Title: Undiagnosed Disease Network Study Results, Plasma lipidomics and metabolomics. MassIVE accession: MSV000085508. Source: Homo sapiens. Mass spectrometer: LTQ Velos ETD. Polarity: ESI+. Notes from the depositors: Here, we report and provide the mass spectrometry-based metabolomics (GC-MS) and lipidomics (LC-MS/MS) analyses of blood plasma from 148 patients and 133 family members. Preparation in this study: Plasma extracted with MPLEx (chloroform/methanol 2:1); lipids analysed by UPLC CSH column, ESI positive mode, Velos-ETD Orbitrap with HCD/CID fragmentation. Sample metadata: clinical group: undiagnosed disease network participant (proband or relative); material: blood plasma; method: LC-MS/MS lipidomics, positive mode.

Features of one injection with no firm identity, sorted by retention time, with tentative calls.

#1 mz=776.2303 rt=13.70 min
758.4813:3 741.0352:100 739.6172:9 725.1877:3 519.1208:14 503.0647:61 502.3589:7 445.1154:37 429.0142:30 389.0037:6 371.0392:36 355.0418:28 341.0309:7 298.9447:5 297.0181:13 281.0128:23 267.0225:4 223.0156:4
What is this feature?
Likely siloxane background ion. This scan alone may not settle the call. Confidence 0.93.

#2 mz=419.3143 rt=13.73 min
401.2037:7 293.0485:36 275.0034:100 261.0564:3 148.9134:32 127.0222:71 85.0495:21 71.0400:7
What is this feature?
Best ion formula, uncertain: C26H43O4+. This scan alone may not settle the call. Some main peaks are unassigned, so the spectrum may be mixed.

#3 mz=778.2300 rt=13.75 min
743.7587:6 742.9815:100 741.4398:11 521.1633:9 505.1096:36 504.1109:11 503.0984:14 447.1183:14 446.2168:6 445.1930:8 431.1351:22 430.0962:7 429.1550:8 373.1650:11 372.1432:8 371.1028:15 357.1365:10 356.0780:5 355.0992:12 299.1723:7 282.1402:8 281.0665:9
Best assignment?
Likely siloxane background ion. This scan alone may not settle the call. Confidence 0.93.

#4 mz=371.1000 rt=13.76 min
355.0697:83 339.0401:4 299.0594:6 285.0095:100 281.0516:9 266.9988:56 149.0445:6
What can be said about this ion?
Likely siloxane background ion. This scan alone may not settle the call. Confidence 0.93.

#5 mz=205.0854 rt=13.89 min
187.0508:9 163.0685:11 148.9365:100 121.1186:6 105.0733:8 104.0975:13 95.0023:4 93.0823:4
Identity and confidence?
Composition C12H13O3+; not identified further. This scan alone may not settle the call. Some main peaks are unassigned, so the spectrum may be mixed.

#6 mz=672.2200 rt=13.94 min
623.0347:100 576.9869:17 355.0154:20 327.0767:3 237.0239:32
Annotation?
Likely siloxane background ion. This scan alone may not settle the call. Confidence 0.93.

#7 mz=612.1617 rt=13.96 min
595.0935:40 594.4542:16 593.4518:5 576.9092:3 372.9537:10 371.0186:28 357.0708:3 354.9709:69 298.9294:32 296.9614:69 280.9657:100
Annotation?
Likely siloxane background ion. This scan alone may not settle the call. Confidence 0.93.

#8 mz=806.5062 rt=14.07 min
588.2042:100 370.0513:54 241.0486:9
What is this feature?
Best ion formula, uncertain: C48H69N3NaO6+. This scan alone may not settle the call.
